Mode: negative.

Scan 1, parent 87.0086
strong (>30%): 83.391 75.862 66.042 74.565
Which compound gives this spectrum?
Best ion formula, uncertain: C3H3O3-. Another ion of the same compound would help confirm this. Much of the strong signal is not assigned to this ion. It comes off at 1.2 min. Collision energy 35.

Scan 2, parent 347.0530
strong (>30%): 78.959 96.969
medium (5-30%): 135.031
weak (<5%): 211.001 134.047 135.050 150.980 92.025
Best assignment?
Likely inorganic or metal-containing ion. (p = 0.80) The spectrum may be mixed. It comes off at 1.2 min. Collision energy 35.

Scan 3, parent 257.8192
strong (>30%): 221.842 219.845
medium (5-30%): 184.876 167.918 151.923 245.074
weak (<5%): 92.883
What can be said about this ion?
Likely inorganic or metal-containing ion. (p = 0.80). It comes off at 1.2 min. Collision energy 35.

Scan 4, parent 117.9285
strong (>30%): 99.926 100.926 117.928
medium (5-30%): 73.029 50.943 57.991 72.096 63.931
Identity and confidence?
Likely inorganic or metal-containing ion. (p = 0.80). It comes off at 1.3 min. Collision energy 35.

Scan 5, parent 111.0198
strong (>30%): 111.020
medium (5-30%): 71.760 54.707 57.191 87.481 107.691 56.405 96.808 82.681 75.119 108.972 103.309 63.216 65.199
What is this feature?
Composition C4H3N2O2-; not identified further. May be an in-source fragment. Much of the strong signal is not assigned to this ion. It comes off at 1.3 min. Collision energy 35.

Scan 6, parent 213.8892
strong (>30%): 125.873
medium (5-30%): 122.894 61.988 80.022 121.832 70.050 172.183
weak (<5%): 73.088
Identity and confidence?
Likely inorganic or metal-containing ion. A better scan would help confirm this. (p = 0.78). It comes off at 1.3 min. Collision energy 35.

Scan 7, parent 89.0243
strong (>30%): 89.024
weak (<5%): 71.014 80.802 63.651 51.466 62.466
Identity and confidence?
Composition C3H5O3-; not identified further. A better scan would help confirm this. It comes off at 1.3 min. Collision energy 35.

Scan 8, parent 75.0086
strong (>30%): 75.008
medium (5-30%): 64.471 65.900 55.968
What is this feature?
Composition C2H3O3-; not identified further. A better scan would help confirm this. It comes off at 1.3 min. Collision energy 35.

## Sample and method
Sample origin: Vibrio cholerae
MS platform: Thermo Fusion Orbitrap
This injection: method: rp neg; strain: N16961 background; material: bacterial cells; factor: mutanat; sample source: Bacterial origin
Study: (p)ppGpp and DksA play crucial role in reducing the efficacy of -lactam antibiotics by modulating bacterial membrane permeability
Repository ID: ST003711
